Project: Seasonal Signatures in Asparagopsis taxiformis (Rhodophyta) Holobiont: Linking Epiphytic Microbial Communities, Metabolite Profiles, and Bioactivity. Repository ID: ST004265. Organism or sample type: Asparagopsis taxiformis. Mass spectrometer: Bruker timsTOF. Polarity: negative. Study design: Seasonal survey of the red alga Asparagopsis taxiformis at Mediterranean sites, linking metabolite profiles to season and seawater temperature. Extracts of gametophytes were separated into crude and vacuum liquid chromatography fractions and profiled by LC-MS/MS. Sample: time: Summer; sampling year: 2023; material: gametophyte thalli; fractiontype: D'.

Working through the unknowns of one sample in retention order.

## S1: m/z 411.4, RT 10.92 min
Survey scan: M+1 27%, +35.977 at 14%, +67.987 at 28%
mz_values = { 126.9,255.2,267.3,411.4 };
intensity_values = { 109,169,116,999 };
Ion formula probably C26H51O3-. This scan alone may not settle the call.

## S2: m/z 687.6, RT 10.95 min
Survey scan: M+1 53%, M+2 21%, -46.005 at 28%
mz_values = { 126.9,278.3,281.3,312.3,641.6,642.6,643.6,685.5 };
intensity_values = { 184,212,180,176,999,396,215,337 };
Ion formula probably C40H79O8-. This scan alone may not settle the call.

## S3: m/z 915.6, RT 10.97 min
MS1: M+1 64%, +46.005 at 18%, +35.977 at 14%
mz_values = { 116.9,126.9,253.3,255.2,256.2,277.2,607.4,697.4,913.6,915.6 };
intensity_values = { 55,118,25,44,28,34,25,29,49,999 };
Ion formula probably C56H83O10-. This scan alone may not settle the call.

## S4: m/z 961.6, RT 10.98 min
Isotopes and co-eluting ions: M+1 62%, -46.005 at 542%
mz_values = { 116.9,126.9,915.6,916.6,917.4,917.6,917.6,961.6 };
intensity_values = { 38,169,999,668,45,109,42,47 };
Ion formula probably C57H85O12-. This ion alone may not settle the call.

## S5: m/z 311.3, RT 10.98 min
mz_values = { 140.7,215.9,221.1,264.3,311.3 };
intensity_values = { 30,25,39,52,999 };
Composition C20H39O2-; not identified further. This scan alone may not settle the call.

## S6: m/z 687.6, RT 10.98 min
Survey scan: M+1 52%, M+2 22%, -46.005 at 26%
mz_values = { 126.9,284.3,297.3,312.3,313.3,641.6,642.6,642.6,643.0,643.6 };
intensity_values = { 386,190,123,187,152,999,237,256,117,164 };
Ion formula probably C40H79O8-. This scan alone may not settle the call.

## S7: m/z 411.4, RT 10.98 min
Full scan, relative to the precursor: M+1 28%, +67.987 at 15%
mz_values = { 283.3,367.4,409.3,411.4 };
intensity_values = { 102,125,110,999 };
Ion formula probably C26H51O3-. This scan alone may not settle the call.

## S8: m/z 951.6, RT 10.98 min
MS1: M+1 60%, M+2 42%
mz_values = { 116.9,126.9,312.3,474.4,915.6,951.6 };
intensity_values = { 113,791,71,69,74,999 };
Ion formula probably C56H84ClO10-. This ion alone may not settle the call.

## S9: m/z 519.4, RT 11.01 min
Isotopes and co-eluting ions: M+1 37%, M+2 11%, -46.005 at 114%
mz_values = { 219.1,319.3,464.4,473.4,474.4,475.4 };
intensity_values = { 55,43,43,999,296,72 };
Ion formula probably C28H55O8-. This scan alone may not settle the call.

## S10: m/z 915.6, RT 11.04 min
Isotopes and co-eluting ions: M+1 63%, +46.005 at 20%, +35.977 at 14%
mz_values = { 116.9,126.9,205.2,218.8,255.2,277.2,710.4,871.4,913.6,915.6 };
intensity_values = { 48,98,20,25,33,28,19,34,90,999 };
Ion formula probably C56H83O10-. This scan alone may not settle the call.

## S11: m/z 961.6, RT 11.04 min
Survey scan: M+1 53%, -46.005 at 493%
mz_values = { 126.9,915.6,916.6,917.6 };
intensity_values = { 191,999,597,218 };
Ion formula probably C57H85O12-. This ion alone may not settle the call.

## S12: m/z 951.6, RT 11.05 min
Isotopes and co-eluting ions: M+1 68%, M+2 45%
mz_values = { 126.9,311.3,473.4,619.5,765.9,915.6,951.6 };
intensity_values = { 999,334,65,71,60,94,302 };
Ion formula probably C56H84ClO10-. This ion alone may not settle the call.

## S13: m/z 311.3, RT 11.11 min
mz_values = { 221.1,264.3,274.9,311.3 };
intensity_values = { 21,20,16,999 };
Composition C20H39O2-; not identified further. This scan alone may not settle the call.

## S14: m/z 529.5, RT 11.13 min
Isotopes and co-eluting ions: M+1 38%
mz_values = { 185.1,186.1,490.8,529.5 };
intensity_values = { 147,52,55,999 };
Ion formula probably C35H61O3-. This scan alone may not settle the call.

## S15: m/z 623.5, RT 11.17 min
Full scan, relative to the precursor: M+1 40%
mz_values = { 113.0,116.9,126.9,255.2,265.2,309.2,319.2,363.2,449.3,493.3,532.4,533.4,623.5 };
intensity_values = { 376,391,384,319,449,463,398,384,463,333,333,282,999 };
Ion formula probably C36H63O8-. This scan alone may not settle the call.
